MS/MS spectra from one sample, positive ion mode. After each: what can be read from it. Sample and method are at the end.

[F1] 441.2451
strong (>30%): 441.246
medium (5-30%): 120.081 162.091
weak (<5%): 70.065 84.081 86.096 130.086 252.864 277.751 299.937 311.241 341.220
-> Low-mass fragments fit 130.086 C6H12NO2+, 120.081 C8H10N+, 86.096 C5H12N+, 84.081 C5H10N+, 70.065 C4H8N+. Commonly read as 120.081 (phenylalanine immonium), 86.096 (leucine or isoleucine immonium), 84.081 (lysine or pipecolate immonium), though other structures fit. Observed at 3.4 min.

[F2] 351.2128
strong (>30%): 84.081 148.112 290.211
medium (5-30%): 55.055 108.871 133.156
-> Low-mass fragments fit 148.112 C10H14N+, 84.081 C5H10N+, 55.055 C4H7+. Commonly read as 84.081 (lysine or pipecolate immonium), though other structures fit. Observed at 3.5 min.

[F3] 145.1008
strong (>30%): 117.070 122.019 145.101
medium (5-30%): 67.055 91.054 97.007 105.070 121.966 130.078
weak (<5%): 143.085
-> The ion is C11H13+. Observed at 3.5 min.

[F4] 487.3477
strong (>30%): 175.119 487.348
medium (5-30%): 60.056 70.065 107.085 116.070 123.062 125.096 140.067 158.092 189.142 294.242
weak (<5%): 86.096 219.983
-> Ranked ion formulas (unconfirmed): C24H47N4O6+ 0.19. Low-mass fragments fit 158.092 C6H12N3O2+, 116.070 C5H10NO2+, 107.085 C8H11+, 86.096 C5H12N+, 70.065 C4H8N+. Commonly read as 70.065 (proline immonium), though other structures fit. Observed at 3.5 min.

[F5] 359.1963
strong (>30%): 324.159 [C20H22NO3+ loss of H2O + NH3] 342.170 [C20H24NO4+ loss of NH3]
medium (5-30%): 168.081 [C12H10N+ loss of C8H17NO4] 180.080 [C13H10N+ loss of C7H17NO4] 280.169 [C19H22NO+ loss of CH5NO3] 286.179 [C18H24NO2+ loss of C2H3NO2] 287.176 [C17H23N2O2+ loss of C3H4O2] 296.164 [C19H22NO2+ loss of CH5NO2] 298.179 [C19H24NO2+ loss of CH3NO2] 306.148 [C20H20NO2+ loss of 2 H2O + NH3] 313.191 [C19H25N2O2+ loss of CH2O2] 315.207 [C19H27N2O2+ loss of CO2] 343.173 359.196 [C20H27N2O4+ (precursor)]
-> Likely formula C20H26N2O4 ([M+H]+, ion C20H27N2O4+). Confidence 0.90. Observed at 3.6 min.
Chance of each structure for C20H26N2O4 [M+H]+: 17% O=C(O)CCCCCCCC1NC(C(=O)O)Cc2c1[nH]c1ccccc21 (in silico); 83% none of these

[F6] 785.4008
strong (>30%): 132.084 [C6H14NS+]
medium (5-30%): 70.065 [C4H8N+] 84.081 [C5H10N+] 213.123 288.137 387.207
weak (<5%): 573.287
-> Likely formula C38H56N8O8S ([M+H]+, ion C38H57N8O8S+). Confidence 0.78. Observed at 3.6 min.
Chance of each structure for C38H56N8O8S [M+H]+: 10% CSCCC(C(=O)NC(CCC(N)=O)C(=O)NC(C(=O)NC(Cc1c[nH]c2ccccc12)C(=O)N1CCCC1C(=O)N1CCCC1C(=O)O)C(C)C)N(C)C (in silico); 90% none of these

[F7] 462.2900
strong (>30%): 104.053 [C4H10NS+] 133.032 [C5H9O2S+] 150.058 [C5H12NO2S+]
medium (5-30%): 56.050 [C3H6N+] 86.096 [C5H12N+] 102.055 [C4H8NO2+] 126.022 [C2H8NO3S+] 132.066 [C5H10NO3+] 135.117 [C10H15+] 187.146 269.188 287.203 [C16H31O2S+ loss of C7H13NO4]
weak (<5%): 107.086 [C8H11+] 125.096 [C8H13O+]
-> Best ion formula, uncertain: C23H44NO6S+. Confidence 0.52. Observed at 3.6 min.

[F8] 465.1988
strong (>30%): 465.198 [C24H30N2NaO6+ (precursor)]
medium (5-30%): 104.071 [C4H10NO2+] 110.071 156.076
weak (<5%): 70.066 [C4H8N+] 75.892 81.070 [C6H9+] 86.060 [C4H8NO+] 86.096 [C5H12N+] 98.095 120.080 [C8H10N+] 184.876 378.710
-> Likely formula C24H30N2O6 ([M+Na]+, ion C24H30N2NaO6+). Likely class: Cinnamic acids and derivatives. This ion alone may not settle the call. Confidence 0.86. Observed at 3.6 min.

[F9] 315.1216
strong (>30%): 133.065 [C9H9O+ loss of C9H10O4]
medium (5-30%): 107.049 [C7H7O+] 123.044 [C7H7O2+ loss of C11H12O3] 149.060 [C9H9O2+ loss of C9H10O3] 165.054 [C9H9O3+ loss of C9H10O2] 279.101 [C18H15O3+ loss of 2 H2O] 297.110 [C18H17O4+ loss of H2O] 315.122 [C18H19O5+ (precursor)]
weak (<5%): 145.064 [C10H9O+ loss of C8H10O4] 261.092
-> [M+H]+ of C18H18O5; a weak lead is 6-Hydroxyenterolactone, O=C1OCC(Cc2cccc(O)c2)C1Cc1cc(O)ccc1O or something close to it. Likely class: Furanoid lignans. Confidence 0.52. Observed at 3.6 min.
Chance of each structure for C18H18O5 [M+H]+: 26% 5-Hydroxyenterolactone, O=C1OCC(Cc2cccc(O)c2)C1Cc1cc(O)cc(O)c1; 10% 4'-Hydroxyenterolactone, O=C1OCC(Cc2ccc(O)c(O)c2)C1Cc1cccc(O)c1; 8% 4-Hydroxyenterolactone, O=C1OCC(Cc2cccc(O)c2)C1Cc1ccc(O)c(O)c1; 4% 6'-Hydroxyenterolactone, O=C1OCC(Cc2cc(O)ccc2O)C1Cc1cccc(O)c1; 4% 6-Hydroxyenterolactone, O=C1OCC(Cc2cccc(O)c2)C1Cc1cc(O)ccc1O; 48% none of these

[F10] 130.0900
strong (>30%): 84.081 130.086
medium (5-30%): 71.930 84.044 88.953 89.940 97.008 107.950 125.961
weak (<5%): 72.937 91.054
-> Unknown. Observed at 3.6 min.

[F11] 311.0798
strong (>30%): 108.044 [C6H6NO+] 156.011 [C6H6NO2S+ (piece *S(=O)(=O)c1ccc(N)cc1)] 156.077 [C6H10N3O2+ (piece *Nc1cc(OC)nc(OC)n1)] 311.080 [C12H15N4O4S+ (precursor)]
medium (5-30%): 68.050 [C4H6N+] 92.049 [C6H6N+ (piece *c1ccc(N)cc1)] 109.048 155.069 157.015 157.081 218.023 [C6H8N3O4S+ (piece *S(=O)(=O)Nc1cc(OC)nc(OC)n1)] 245.103 [C12H13N4O2+ loss of H2O2S] 246.106
weak (<5%): 154.061 [C6H8N3O2+ (piece *Nc1cc(OC)nc(OC)n1)]
-> Likely Sulfadimethoxine, COc1cc(NS(=O)(=O)c2ccc(N)cc2)nc(OC)n1 (C12H14N4O4S, [M+H]+). Likely class: Benzene and substituted derivatives. Confidence 0.79. Observed at 3.6 min.
Chance of each structure for C12H14N4O4S [M+H]+: 79% Sulfadimethoxine, COc1cc(NS(=O)(=O)c2ccc(N)cc2)nc(OC)n1; 9% sulphamoprine, COc1cc(OC)nc(NS(=O)(=O)c2ccc(N)cc2)n1; 5% Sulfadoxine, COc1ncnc(NS(=O)(=O)c2ccc(N)cc2)c1OC; 7% none of these

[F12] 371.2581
strong (>30%): 95.086 [C7H11+] 335.239 353.248 [C24H33O2+ loss of H2O]
medium (5-30%): 81.070 [C6H9+] 107.086 [C8H11+] 121.101 [C9H13+] 123.081 [C8H11O+] 145.101 [C11H13+] 157.102 185.133 [C14H17+ loss of C10H18O3] 197.134 211.149 225.166 245.155
-> Likely formula C24H38O5 ([M+H-2H2O]+, ion C24H35O3+). Likely class: Steroids and steroid derivatives. Confidence 0.76. Observed at 3.7 min.
Chance of each structure for C24H38O5 [M+H-2H2O]+: 12% CC(CCC(=O)O)C1CCC2C3C(=CC(O)C12C)C1(C)CCC(O)CC1CC3O; 10% CC(CCC(=O)O)C1CCC2C3C(=O)C(O)C4CC(O)CCC4(C)C3CCC12C; 3% CC(CCC(=O)O)C1CCC2C3C(O)C=C4CC(O)CCC4(C)C3C(O)CC12C; 75% none of these

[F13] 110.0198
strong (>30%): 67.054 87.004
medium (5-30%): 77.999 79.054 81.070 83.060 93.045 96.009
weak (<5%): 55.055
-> Unknown. Observed at 3.7 min.

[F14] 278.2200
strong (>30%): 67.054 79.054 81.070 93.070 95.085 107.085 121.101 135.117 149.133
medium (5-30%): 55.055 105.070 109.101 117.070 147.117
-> Low-mass fragments fit 109.101 C8H13+, 95.085 C7H11+, 81.070 C6H9+, 67.054 C5H7+, 55.055 C4H7+. Observed at 3.7 min.

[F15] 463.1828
strong (>30%): 126.022 463.183 [C24H28N2NaO6+ (precursor)]
medium (5-30%): 107.086 [C8H11+] 145.101 [C11H13+] 147.117 [C11H15+] 159.117 [C12H15+] 161.133 [C12H17+] 199.148 [C15H19+] 208.064 213.164 [C16H21+] 319.242 337.254
weak (<5%): 209.132 [C16H17+] 320.247
-> Likely Diferuloyl putrescine, COc1cc(C=CC(=O)NCCCCNC(=O)C=Cc2ccc(O)c(OC)c2)ccc1O (C24H28N2O6, [M+Na]+). Likely class: Cinnamic acids and derivatives. This ion alone may not settle the call. Confidence 0.89. Observed at 3.7 min.

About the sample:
Organism: Mus musculus
MS platform: Q Exactive
Preparation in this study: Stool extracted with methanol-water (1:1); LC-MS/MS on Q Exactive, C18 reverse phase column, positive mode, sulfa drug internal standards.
This injection: material: stool; sleep: ad libitum; latitude and longitude as deposited: 42.06 N, 87.67 W; time: necropsy; treatment: BBS (control); extract: methanol-water (1:1); method: C18 reverse phase, positive mode, Q Exactive; strain: C57BL/6N
Dataset: ONR Primary - Stool
